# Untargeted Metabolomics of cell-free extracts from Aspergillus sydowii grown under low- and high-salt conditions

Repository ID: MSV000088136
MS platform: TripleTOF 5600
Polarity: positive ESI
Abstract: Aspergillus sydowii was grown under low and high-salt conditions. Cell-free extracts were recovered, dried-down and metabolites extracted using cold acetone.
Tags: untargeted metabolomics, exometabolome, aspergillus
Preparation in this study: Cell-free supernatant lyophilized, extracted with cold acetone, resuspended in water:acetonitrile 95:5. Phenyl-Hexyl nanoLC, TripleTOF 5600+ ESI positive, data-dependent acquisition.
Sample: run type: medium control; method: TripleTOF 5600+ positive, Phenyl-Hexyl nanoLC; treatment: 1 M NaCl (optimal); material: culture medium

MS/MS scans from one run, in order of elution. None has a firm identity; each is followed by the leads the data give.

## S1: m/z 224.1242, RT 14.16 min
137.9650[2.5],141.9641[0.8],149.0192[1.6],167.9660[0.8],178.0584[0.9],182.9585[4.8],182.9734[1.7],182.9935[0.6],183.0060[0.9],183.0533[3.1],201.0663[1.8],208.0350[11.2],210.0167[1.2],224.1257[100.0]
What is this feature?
Tentative composition C10H19NNaO3+. This ion alone may not settle the call.

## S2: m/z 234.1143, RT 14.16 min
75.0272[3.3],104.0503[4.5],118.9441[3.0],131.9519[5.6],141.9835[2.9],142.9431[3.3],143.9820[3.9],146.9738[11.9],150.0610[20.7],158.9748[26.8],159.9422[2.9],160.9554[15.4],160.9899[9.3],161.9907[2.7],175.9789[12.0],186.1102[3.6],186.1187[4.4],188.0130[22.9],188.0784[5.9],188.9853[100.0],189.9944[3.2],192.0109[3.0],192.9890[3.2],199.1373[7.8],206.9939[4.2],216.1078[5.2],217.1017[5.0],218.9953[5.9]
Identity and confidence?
Likely calcium adduct ion: CaC10H21NONa+.

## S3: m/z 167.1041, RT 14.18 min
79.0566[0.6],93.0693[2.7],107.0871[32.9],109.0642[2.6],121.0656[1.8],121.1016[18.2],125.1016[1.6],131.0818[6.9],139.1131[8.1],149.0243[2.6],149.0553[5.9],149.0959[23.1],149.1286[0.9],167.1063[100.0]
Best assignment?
Tentative composition C8H16NaO2+.
Peak assignments: 107.0871 C8H11+ (loss of H5NaO2) | 149.0959 C8H14NaO+ (loss of H2O) | 167.1063 precursor

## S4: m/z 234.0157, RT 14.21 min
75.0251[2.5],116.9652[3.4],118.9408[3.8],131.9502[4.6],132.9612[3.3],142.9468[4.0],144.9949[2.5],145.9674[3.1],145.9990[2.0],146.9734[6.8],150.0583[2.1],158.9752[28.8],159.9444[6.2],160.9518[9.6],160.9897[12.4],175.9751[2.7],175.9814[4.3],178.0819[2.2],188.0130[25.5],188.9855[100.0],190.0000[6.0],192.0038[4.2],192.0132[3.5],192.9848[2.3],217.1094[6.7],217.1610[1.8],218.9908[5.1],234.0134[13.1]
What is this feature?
Reads as inorganic or metal-containing ion.

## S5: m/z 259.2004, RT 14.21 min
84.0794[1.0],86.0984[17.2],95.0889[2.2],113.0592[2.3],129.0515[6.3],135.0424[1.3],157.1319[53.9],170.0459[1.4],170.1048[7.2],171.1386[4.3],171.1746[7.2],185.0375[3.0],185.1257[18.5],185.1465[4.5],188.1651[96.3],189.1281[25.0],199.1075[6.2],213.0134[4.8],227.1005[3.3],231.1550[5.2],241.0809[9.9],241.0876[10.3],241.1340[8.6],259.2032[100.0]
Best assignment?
Likely formula C13H26N2O3 ([M+H]+, ion C13H27N2O3+).

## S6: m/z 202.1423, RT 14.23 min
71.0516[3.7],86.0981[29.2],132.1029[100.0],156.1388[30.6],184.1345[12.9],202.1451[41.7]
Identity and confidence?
Likely formula C10H19NO3 ([M+H]+, ion C10H20NO3+). Likely class: Carboxylic acids and derivatives.
Chance of each structure for C10H19NO3 [M+H]+: 6% 3-methyl-2-(2-methylpropanoylamino)pentanoic acid, CCC(C)C(NC(=O)C(C)C)C(=O)O | 4% C4:0 N-Acyl Leucine, CCCC(=O)NC(CC(C)C)C(=O)O | 90% other
Peak assignments: 86.0981 C5H12N+ | 132.1029 C6H14NO2+ (loss of C4H6O) | 156.1388 C9H18NO+ (loss of CH2O2) | 184.1345 C10H18NO2+ (loss of H2O) | 202.1451 precursor

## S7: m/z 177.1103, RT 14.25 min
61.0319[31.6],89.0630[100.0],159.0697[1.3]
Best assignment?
Tentative composition C8H17O4+. This scan alone may not settle the call. Much of the strong signal is not assigned to this ion.

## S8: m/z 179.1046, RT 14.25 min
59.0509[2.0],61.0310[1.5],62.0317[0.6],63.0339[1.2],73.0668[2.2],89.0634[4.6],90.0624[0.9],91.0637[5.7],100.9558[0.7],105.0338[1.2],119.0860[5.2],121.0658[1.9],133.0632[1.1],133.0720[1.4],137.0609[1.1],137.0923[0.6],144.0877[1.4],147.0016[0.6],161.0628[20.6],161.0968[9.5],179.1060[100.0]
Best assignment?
Likely formula C11H14O2 ([M+H]+, ion C11H15O2+).

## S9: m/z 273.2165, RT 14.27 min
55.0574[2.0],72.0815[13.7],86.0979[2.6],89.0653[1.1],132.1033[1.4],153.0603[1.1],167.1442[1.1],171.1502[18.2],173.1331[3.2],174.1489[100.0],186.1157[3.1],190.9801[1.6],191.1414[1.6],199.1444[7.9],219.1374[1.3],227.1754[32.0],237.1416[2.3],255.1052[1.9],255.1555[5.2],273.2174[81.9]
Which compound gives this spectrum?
Likely formula C14H28N2O3 ([M+H]+, ion C14H29N2O3+). Likely class: Carboxylic acids and derivatives.
Chance of each structure for C14H28N2O3 [M+H]+: 10% CCCCOC(=O)C(NC(=O)C(N)C(C)C)C(C)C (in silico) | 90% other
Peak assignments: 72.0815 C4H10N+ | 171.1502 C9H19N2O+ | 174.1489 C9H20NO2+ (loss of C5H9NO) | 199.1444 C10H19N2O2+ (loss of C4H10O) | 227.1754 C12H23N2O2+ (loss of C2H6O) | 273.2174 precursor

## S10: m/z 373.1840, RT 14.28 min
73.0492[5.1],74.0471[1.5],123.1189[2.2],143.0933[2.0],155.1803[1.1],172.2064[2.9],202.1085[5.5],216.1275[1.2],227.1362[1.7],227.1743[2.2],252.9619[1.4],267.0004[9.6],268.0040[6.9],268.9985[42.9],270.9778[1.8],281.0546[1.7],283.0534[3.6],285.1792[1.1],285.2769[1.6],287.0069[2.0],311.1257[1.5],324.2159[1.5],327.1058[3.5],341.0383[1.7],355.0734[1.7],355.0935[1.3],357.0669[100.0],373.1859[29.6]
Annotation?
Tentative composition C16H30NaO8+. This ion alone may not settle the call. Much of the strong signal is not assigned to this ion.

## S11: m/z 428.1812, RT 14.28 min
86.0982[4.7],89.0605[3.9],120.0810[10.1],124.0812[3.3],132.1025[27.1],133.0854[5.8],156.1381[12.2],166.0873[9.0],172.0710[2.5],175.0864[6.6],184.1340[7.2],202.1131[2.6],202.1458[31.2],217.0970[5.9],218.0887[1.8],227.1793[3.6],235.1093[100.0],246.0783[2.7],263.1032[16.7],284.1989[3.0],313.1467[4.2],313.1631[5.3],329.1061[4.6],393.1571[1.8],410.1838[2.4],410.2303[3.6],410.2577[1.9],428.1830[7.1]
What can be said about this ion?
Likely Asp-Phe-Phe, NC(CC(=O)O)C(=O)NC(Cc1ccccc1)C(=O)NC(Cc1ccccc1)C(=O)O or a close isomer (C22H25N3O6, [M+H]+). Likely class: Polypeptides.
Chance of each structure for C22H25N3O6 [M+H]+: 73% Asp-Phe-Phe, NC(CC(=O)O)C(=O)NC(Cc1ccccc1)C(=O)NC(Cc1ccccc1)C(=O)O | 27% other
Peak assignments: 86.0982 C5H12N+ | 120.0810 C8H10N+ | 132.1025 C6H14NO2+ | 156.1381 C9H18NO+ | 166.0873 C9H12NO2+ | 175.0864 C10H11N2O+ | 184.1340 C10H18NO2+ | 202.1458 C10H20NO3+ | 217.0970 C12H13N2O2+ | 235.1093 C12H15N2O3+ | 263.1032 C13H15N2O4+ | 313.1467 C19H21O4+ | 428.1830 precursor

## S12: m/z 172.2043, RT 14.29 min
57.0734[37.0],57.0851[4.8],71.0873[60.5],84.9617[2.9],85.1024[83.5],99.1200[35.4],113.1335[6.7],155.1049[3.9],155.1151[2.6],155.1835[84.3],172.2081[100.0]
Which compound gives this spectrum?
Composition C11H26N+; not identified further.

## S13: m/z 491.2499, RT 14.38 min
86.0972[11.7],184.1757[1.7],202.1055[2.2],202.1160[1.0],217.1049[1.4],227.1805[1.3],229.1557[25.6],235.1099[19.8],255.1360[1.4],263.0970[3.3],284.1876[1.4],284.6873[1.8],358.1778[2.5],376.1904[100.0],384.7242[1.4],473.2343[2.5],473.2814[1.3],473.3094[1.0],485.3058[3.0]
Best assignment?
Likely formula C24H34N4O7 ([M+H]+, ion C24H35N4O7+).
Chance of each structure for C24H34N4O7 [M+H]+: 7% CC(C)CC(NC(=O)C(Cc1ccccc1)NC(=O)C(N)CC(=O)O)C(=O)N1CCCC1C(=O)O (in silico) | 6% CCC(C)C(NC(=O)C(Cc1ccccc1)NC(=O)C(N)CC(=O)O)C(=O)N1CCCC1C(=O)O (in silico) | 87% other
Peak assignments: 86.0972 C5H12N+ | 229.1557 C11H21N2O3+ | 235.1099 C12H15N2O3+ | 376.1904 C19H26N3O5+

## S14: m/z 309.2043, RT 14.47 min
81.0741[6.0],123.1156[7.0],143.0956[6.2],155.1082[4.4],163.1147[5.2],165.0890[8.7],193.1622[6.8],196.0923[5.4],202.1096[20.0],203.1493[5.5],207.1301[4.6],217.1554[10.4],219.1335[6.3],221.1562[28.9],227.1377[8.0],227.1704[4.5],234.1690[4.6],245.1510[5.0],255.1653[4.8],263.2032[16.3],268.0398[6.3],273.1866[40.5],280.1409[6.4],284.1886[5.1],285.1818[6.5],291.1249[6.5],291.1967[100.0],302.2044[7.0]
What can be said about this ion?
Tentative composition C18H29O4+. This scan alone may not settle the call.
Peak assignments: 123.1156 C9H15+ | 155.1082 C9H15O2+ | 221.1562 C14H21O2+ (loss of C4H8O2) | 263.2032 C17H27O2+ (loss of CH2O2) | 273.1866 C18H25O2+ (loss of 2 H2O) | 291.1967 C18H27O3+ (loss of H2O)

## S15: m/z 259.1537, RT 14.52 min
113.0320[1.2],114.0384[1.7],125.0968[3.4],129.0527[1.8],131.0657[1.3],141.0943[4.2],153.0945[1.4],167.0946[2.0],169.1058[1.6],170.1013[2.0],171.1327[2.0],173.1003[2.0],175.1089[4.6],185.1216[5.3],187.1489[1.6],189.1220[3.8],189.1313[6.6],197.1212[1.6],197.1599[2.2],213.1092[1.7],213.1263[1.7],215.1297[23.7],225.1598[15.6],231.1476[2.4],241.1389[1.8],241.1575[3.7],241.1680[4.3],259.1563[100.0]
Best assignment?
Tentative composition C13H23O5+. This ion alone may not settle the call.
